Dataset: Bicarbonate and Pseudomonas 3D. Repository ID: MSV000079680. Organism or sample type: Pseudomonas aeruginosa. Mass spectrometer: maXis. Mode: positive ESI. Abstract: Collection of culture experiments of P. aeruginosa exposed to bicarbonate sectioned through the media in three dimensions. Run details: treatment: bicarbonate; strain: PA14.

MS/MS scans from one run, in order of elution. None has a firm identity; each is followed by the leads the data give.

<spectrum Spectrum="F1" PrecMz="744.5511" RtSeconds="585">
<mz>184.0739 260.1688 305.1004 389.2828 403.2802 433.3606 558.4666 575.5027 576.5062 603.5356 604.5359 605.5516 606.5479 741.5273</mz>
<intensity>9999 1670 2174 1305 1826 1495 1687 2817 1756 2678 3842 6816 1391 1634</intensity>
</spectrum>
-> Ion formula probably C41H79NO8P+.

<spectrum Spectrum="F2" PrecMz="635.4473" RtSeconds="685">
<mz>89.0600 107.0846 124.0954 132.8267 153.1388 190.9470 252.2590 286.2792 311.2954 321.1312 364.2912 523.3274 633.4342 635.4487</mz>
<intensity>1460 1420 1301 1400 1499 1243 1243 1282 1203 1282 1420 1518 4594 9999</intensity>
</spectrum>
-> Small ions: 153.1388 C9H17N2+, 89.0600 C4H9O2+. Possible markers: 89.0600 (polyethylene glycol unit).

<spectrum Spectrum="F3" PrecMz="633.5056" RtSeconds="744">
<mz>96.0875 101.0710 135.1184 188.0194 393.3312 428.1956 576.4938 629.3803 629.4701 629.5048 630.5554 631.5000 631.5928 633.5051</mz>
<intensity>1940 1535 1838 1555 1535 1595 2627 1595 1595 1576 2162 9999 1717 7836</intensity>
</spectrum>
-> Small ions: 101.0710 C4H9N2O+.

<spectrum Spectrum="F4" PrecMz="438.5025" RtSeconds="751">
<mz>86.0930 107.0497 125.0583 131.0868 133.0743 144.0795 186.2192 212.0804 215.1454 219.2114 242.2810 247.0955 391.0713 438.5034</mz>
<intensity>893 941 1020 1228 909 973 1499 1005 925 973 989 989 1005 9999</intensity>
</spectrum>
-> Ion formula probably C30H64N+. A better scan would help confirm this.

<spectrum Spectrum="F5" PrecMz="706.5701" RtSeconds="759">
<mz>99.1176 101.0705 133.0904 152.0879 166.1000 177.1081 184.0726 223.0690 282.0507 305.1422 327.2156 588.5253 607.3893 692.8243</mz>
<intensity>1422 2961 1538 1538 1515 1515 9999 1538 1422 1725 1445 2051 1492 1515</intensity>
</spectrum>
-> Small ions: 101.0705 C4H9N2O+, 99.1176 C7H15+.

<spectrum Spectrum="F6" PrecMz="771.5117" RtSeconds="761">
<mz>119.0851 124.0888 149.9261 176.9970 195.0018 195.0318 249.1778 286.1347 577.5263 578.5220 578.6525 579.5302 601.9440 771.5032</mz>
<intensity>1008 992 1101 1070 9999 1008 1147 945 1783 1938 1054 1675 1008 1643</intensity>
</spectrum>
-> Small ions: 119.0851 C9H11+.

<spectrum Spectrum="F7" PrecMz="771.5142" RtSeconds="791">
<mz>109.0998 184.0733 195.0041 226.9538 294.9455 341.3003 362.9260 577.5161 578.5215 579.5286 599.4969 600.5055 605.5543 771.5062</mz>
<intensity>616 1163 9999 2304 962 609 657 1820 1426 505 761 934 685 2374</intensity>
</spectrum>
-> Ion C40H77NaO10P+, likely [M+Na]+ of C40H77O10P; structure open. Likely class: Glycerophospholipids.
